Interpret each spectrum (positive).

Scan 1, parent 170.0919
over 50%: [96.0682,95.0600 [C5H7N2+ loss of C2H5NO2]]
5 to 20%: [109.0755 [C6H9N2+ loss of CH3NO2],97.0755 [C5H9N2+ loss of C2H3NO2],124.0880]
up to 5%: [125.0698 [C6H9N2O+ loss of CH3NO]]
What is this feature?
Likely 3-methylhistidine, Cn1cncc1CC(N)C(=O)O (C7H11N3O2, [M+H]+). RT 0.2 min.
Ranked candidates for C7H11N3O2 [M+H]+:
- 0.75 3-methylhistidine, Cn1cncc1CC(N)C(=O)O
- 0.05 1-Methyl-L-histidine, Cn1cnc(CC(N)C(=O)O)c1
- 0.20 something else

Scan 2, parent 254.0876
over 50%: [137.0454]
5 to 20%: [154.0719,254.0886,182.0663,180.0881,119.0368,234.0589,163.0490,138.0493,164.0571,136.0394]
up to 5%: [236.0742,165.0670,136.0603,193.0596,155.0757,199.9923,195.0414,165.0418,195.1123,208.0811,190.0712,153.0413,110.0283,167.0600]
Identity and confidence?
Formula: undetermined. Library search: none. RT 0.4 min.

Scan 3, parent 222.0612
over 50%: [180.0509 [C6H6N5O2+ loss of C2H2O]]
20 to 50%: [135.0291 [C5H3N4O+ loss of C3H5NO2],162.0387,134.0453 [C5H4N5+ loss of C3H4O3]]
5 to 20%: [208.0460 [C7H6N5O3+ loss of CH2],107.0362,108.0199 [C4H2N3O+ loss of C4H6N2O2],153.0412 [C5H5N4O2+ loss of C3H3NO],222.0600 [C8H8N5O3+ precursor],181.0556]
up to 5%: [131.0014,152.0557,163.0240,136.0321,119.0332,80.0230,137.0432,190.0384]
Annotation?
Tentatively COC(=O)c1cnc2nc(N)[nH]c(=O)c2n1 or a related isomer (C8H7N5O3, [M+H]+). RT 0.9 min.
Ranked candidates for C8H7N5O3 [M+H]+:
- 0.33 COC(=O)c1cnc2nc(N)[nH]c(=O)c2n1
- 0.67 something else

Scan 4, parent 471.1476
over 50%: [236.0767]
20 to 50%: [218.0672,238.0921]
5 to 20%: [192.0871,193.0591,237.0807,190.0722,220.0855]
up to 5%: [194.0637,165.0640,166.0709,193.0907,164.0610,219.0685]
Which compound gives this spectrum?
Best ion formula, uncertain: C19H28NaO12+. This ion alone may not settle the call. Much of the strong signal is not assigned to this ion. RT 0.7 min.

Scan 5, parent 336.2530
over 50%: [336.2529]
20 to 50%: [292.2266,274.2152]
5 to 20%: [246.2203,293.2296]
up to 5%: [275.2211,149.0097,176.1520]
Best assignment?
Ranked ion formulas (unconfirmed): C20H34NO3+ (score 0.68, explains 72%). If right, neutral C20H33NO3, [M+H]+. Assuming C20H34NO3+: peaks explained: 292.2266 C18H30NO2+, 274.2152 C18H28NO+, 246.2203 C17H28N+. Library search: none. RT 4.6 min.

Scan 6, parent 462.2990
over 50%: [290.2849 [C20H36N+ loss of C3H9O6P]]
20 to 50%: [308.2946 [C20H38NO+ loss of C3H7O5P],291.2903,140.0678,459.3048]
5 to 20%: [388.2582 [C20H39NO4P+ loss of C3H6O2],460.3137,462.2975 [C23H45NO6P+ precursor],309.2956,155.0090 [C3H8O5P+],121.1004 [C9H13+],95.0854 [C7H11+],141.0724,198.0492,148.0032,98.9848 [H4O4P+],180.1720,444.2887 [C23H43NO5P+ loss of H2O]]
up to 5%: [313.2768,389.2598]
What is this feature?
Likely the lipid LPE O-18:3 (C23H44NO6P, [M+H]+). RT 7.0 min.

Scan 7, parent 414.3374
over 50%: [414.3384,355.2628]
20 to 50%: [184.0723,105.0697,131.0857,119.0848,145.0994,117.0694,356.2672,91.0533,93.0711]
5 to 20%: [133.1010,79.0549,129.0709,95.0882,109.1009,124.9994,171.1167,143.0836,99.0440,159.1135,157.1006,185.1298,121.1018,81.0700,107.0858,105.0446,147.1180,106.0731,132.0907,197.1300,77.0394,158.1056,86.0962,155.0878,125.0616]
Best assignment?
Neutral losses: C3H9N to 355.2628. Fragments with one fitting formula: 171.1167 C13H15+, 157.1006 C12H13+, 133.1010 C10H13+, 131.0857 C10H11+, 121.1018 C9H13+, 119.0848 C9H11+, 117.0694 C9H9+, 109.1009 C8H13+, 107.0858 C8H11+, 105.0697 C8H9+, 86.0962 C5H12N+, 81.0700 C6H9+, 79.0549 C6H7+, 77.0394 C6H5+. Formula: undetermined. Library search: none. RT 7.4 min.

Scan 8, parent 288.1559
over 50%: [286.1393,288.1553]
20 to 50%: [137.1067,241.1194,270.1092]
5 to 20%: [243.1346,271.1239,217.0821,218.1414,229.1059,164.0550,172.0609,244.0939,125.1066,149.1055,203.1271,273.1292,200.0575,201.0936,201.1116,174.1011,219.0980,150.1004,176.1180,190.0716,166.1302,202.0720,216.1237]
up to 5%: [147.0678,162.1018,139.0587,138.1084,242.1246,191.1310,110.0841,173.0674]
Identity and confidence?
Neutral losses: CH3NO to 243.1346. Fragments with one fitting formula: 137.1067 C8H13N2+, 125.1066 C7H13N2+. Ranked ion formulas (unconfirmed): C12H22N3O5+ (score 0.25, explains 74%). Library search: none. RT 2.6 min.

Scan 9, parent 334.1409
over 50%: [334.1410 [C19H21NNaO3+ precursor]]
20 to 50%: [289.1192 [C18H18NaO2+ loss of CH3NO]]
5 to 20%: [185.1078,217.0831 [C11H14NaO3+ loss of C8H7N],256.0929 [C13H15NNaO3+ loss of C6H6],91.0545 [C7H7+],290.1232,264.1272]
up to 5%: [319.1291,190.0717,173.1059,200.0562,291.1346 [C18H20NaO2+ loss of HNCO],211.0707,266.1379,164.0557,172.0594,277.1058,149.0588 [C9H9O2+ loss of C10H12NNaO],197.1065,222.1000,251.1287,257.0948,317.1107,292.1329 [C19H18NO2+ loss of H3NaO],210.1076,202.0703,186.1101,214.1300,218.0772 [C10H13NNaO3+ loss of C9H8],178.0674,224.1167,245.1026,92.0578,121.0526,122.0723]
What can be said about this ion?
Best ion formula, uncertain: C19H21NNaO3+. This ion alone may not settle the call. RT 3.5 min.

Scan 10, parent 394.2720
over 50%: [394.2723 [C19H41NO5P+ precursor]]
5 to 20%: [333.2790,155.0091 [C3H8O5P+],98.9830 [H4O4P+]]
What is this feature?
Best ion formula, uncertain: C19H41NO5P+. RT 7.7 min.

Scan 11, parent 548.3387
over 50%: [407.3168 [C25H43O4+ loss of C2H8NO4P],333.2791 [C22H37O2+],184.0729 [C5H15NO4P+]]
20 to 50%: [505.2934 [C25H46O8P+ loss of C2H5N],408.3203,487.2832 [C25H44O7P+ loss of C2H7NO],334.2838]
5 to 20%: [104.1071 [C5H14NO+],389.3061 [C25H41O3+ loss of C2H10NO5P],506.2979,376.3214 [C24H42NO2+ loss of C3H9O6P],173.0219,98.9846 [H4O4P+],351.2879 [C22H39O3+ loss of C5H12NO5P],488.2869,277.2165 [C18H29O2+]]
up to 5%: [216.0629 [C5H15NO6P+],124.9992,409.3229,377.3258,179.1432,177.1627,371.2967,390.3096,530.3608,185.0783,335.2894,258.1111,149.1336,425.3243,121.1009,365.3025,107.0870,86.0976,81.0688,198.0538]
Annotation?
Best ion formula, uncertain: C27H51NO8P+. RT 7.4 min.

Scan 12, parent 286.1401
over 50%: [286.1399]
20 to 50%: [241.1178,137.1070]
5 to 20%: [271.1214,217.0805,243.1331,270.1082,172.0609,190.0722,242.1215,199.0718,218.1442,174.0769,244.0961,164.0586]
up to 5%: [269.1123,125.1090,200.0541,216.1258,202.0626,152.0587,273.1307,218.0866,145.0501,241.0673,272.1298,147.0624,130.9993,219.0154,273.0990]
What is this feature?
Neutral losses: HNCO to 243.1331, CH3NO to 241.1178. Fragments with one fitting formula: 137.1070 C8H13N2+. Formula: undetermined. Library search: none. RT 2.6 min.

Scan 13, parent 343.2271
over 50%: [240.2325]
20 to 50%: [131.0851 [C10H11+],129.0699 [C10H9+],117.0698 [C9H9+],169.0998 [C13H13+ loss of C9H18O3]]
5 to 20%: [145.1005 [C11H13+ loss of C11H18O3],159.0790 [C11H11O+ loss of C11H20O2],105.0708 [C8H9+],143.0843 [C11H11+],215.1071 [C14H15O2+ loss of C8H16O],325.2169 [C22H29O2+ loss of H2O],95.0839,155.0844 [C12H11+ loss of C10H20O3],141.0697 [C11H9+],119.0846 [C9H11+],147.0786,93.0714,197.0956 [C14H13O+ loss of C8H18O2],133.1006 [C10H13+],189.1274 [C13H17O+ loss of C9H14O2],171.1166 [C13H15+ loss of C9H16O3],91.0537 [C7H7+],173.0949 [C12H13O+ loss of C10H18O2],157.1003 [C12H13+ loss of C10H18O3],187.1112 [C13H15O+ loss of C9H16O2],241.2355,181.1032,109.1005 [C8H13+],132.0860,197.1317 [C15H17+ loss of C7H14O3],142.0767,147.1157 [C11H15+ loss of C11H16O3],79.0547 [C6H7+],167.0852 [C13H11+ loss of C9H20O3],173.1310 [C13H17+ loss of C9H14O3],145.0643 [C10H9O+ loss of C12H22O2]]
Best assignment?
Composition C22H31O3+; not identified further. RT 5.7 min.
Ranked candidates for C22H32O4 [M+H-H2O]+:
- 0.20 Iloprost, CC#CCC(C)C(O)C=CC1C(O)CC2CC(=CCCCC(=O)O)CC21
- 0.04 CCCC1(C(O)C=CC2C=CC(=O)C2CC=CCCCC(=O)O)CCC1
- 0.03 CCC=CCC(O)C=CC1C=CC(=O)C1CC=CCCCCCC(=O)O (in silico)
- 0.73 something else

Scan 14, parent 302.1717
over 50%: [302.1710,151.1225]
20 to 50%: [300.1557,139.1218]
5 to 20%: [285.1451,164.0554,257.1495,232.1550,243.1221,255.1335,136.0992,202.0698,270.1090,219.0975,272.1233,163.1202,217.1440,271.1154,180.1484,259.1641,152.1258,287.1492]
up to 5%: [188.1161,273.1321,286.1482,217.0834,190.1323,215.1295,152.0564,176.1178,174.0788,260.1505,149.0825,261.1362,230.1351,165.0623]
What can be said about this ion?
Neutral losses: NH3 to 285.1451, HNCO to 259.1641, CH3NO to 257.1495. Ranked ion formulas (unconfirmed): C13H24N3O5+ (score 0.74, explains 93%); C14H28N3S2+ (score 0.24, explains 62%). If right, neutral C13H23N3O5, [M+H]+. Assuming C13H24N3O5+: fragment formulas: 285.1451 C13H21N2O5+, 272.1233 C11H18N3O5+, 260.1505 C12H22NO5+, 259.1641 C12H23N2O4+, 257.1495 C12H21N2O4+, 255.1335 C12H19N2O4+, 243.1221 C12H19O5+, 232.1550 C11H22NO4+, 219.0975 C8H15N2O5+, 217.1440 C11H21O4+, 202.0698 C8H12NO5+, 190.1323 C11H16N3+, 180.1484 C10H18N3+, 176.1178 C10H14N3+, 164.0554 C5H10NO5+, 151.1225 C9H15N2+, 139.1218 C8H15N2+. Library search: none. RT 3.1 min.

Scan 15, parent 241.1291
over 50%: [104.1071 [C5H14NO+ loss of C5H3N3O2]]
20 to 50%: [109.0761 [C6H9N2+ loss of C4H8N2O3]]
5 to 20%: [126.1013 [C6H12N3+ loss of C4H5NO3],170.0915 [C7H12N3O2+ loss of C3H5NO],153.0668 [C7H9N2O2+ loss of C3H8N2O],96.0680]
up to 5%: [95.0592 [C5H7N2+ loss of C5H10N2O3],241.1263 [C10H17N4O3+ precursor],168.1157,105.1089,111.0559]
What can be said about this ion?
Likely Anserine, Cn1cncc1CC(NC(=O)CCN)C(=O)O (C10H16N4O3, [M+H]+). Likely class: Peptidomimetics. RT 0.2 min.
Ranked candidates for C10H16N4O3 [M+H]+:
- 0.81 Anserine, Cn1cncc1CC(NC(=O)CCN)C(=O)O
- 0.03 Balenine, Cn1cnc(CC(NC(=O)CCN)C(=O)O)c1
- 0.16 something else

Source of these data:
Source given for the study: food metagenome
Instrument: maXis
Study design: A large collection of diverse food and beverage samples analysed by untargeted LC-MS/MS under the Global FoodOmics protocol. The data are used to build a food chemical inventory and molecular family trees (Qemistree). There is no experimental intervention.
Sample: method: dilution 1x; material: xs trout 15
Title: GFOP - subsets - Qemistree
